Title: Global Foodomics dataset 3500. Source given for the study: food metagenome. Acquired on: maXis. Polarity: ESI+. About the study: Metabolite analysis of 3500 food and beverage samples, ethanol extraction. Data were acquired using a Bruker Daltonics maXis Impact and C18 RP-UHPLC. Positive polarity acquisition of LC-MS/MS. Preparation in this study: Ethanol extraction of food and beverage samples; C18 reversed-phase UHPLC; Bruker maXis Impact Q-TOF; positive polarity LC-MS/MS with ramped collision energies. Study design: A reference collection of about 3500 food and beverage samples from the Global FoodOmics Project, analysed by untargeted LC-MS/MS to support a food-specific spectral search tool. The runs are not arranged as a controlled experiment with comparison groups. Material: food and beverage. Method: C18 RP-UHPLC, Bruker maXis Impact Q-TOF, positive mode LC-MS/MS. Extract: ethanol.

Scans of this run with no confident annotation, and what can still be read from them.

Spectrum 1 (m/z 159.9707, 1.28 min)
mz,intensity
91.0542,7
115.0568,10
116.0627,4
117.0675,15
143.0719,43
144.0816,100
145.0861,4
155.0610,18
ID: Formula: undetermined. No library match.

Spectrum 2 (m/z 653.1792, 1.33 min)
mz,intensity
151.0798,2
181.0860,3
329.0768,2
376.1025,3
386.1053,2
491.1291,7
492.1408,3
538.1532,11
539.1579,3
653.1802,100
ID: Losses from the precursor: C6H10O5 to 491.1291. Likely formula C26H34N2O16 ([M+Na]+, ion C26H34N2NaO16+). Another ion of the same compound would help confirm this.

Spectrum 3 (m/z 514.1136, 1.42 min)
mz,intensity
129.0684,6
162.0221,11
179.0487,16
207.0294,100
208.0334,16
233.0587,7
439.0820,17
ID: Losses from the precursor: C2H5NO2 to 439.0820. Ion formula probably C20H24N3O11S+.

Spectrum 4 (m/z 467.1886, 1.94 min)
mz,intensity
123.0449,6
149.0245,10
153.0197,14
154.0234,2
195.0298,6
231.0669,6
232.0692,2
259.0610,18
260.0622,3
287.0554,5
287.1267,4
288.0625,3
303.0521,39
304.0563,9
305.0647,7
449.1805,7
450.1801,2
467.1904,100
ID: Losses from the precursor: H2O to 449.1805. Ion formula probably C21H32NaO10+. This scan alone may not settle the call.

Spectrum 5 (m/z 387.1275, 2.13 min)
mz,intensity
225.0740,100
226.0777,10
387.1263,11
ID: Losses from the precursor: C6H10O5 to 225.0740. Ion formula probably C15H24NaO10+.

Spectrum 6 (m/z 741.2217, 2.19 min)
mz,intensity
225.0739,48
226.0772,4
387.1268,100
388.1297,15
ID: Formula: undetermined. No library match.

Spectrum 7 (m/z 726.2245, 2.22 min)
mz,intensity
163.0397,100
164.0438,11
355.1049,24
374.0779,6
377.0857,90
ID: Ion formula probably C32H40NO18+. Another ion of the same compound would help confirm this.

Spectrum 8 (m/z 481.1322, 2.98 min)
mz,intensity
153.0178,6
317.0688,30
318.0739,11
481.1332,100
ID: Composition C20H26NaO12+; not identified further. This scan alone may not settle the call.
